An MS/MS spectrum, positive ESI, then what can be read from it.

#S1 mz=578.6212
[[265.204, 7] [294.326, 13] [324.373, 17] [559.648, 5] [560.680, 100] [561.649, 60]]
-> Reads as inorganic or metal-containing ion. (p = 0.80). RT = 68.5 min

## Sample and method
Organism or sample type: Homo sapiens
Instrument: LTQ Orbitrap Velos
Preparation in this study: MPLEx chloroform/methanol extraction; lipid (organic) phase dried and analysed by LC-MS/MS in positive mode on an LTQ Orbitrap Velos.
Method: lipidomics, positive mode
Treatment: mock infection
Time: 12 hours
Material: Calu-3 2B4 cells
Title: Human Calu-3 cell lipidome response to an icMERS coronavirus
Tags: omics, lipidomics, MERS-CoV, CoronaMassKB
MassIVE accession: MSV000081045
